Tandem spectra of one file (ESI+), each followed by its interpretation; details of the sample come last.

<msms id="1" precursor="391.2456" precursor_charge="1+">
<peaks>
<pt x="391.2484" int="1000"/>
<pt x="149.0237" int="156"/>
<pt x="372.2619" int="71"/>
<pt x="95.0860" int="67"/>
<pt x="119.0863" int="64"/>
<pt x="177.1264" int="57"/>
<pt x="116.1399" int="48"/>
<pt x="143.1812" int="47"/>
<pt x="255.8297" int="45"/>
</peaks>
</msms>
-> Tentative composition C21H36NaO5+. (p = 0.71). Elutes at 221 s.
Annotated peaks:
  391.2484 C21H36NaO5+ precursor
  149.0237 C8H5O3+
  119.0863 C9H11+
  95.0860 C7H11+

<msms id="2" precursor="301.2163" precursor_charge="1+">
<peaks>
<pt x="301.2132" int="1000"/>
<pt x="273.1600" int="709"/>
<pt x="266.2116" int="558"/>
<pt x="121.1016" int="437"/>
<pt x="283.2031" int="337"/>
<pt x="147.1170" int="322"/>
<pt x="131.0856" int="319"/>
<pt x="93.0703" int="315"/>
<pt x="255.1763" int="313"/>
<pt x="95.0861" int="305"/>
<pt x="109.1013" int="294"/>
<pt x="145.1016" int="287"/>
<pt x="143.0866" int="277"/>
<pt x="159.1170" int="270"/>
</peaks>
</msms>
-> Composition C20H29O2+; not identified further. (p = 0.97). Elutes at 223 s.
Annotated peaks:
  159.1170 C12H15+ (C8H14O2 lost)
  147.1170 C11H15+ (C9H14O2 lost)
  145.1016 C11H13+ (C9H16O2 lost)
  143.0866 C11H11+ (C9H18O2 lost)
  131.0856 C10H11+ (C10H18O2 lost)
  121.1016 C9H13+ (C11H16O2 lost)
  109.1013 C8H13+ (C12H16O2 lost)
  95.0861 C7H11+
  93.0703 C7H9+

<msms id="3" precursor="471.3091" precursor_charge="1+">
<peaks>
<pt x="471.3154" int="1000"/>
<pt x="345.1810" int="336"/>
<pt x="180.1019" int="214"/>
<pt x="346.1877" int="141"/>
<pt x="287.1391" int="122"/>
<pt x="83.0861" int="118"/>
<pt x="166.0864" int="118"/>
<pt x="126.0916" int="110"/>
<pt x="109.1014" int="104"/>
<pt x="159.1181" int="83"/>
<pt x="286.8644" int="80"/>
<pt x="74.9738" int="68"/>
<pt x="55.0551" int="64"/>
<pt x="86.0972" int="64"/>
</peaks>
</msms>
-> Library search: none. No confident formula. Low-mass fragments fit 126.0916 C7H12NO+, 109.1014 C8H13+, 86.0972 C5H12N+, 83.0861 C6H11+. Often a marker: 86.0972 (leucine or isoleucine immonium); isomers are possible. Elutes at 223 s.

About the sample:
Organism: Rattus norvegicus
Mass spectrometer: Q Exactive
Sample metadata: treatment: prebiotic diet (GOS and polydextrose); time: time point 4; extract: methanol-water methanol-water (1:1); material: feces; sleep: ad libitum; strain: Sprague Dawley; method: C18 reverse phase, positive mode, Q Exactive; latitude and longitude as deposited: 42.06 N, 87.67 W
Title: ONR Primary - Stool and Plasma
MassIVE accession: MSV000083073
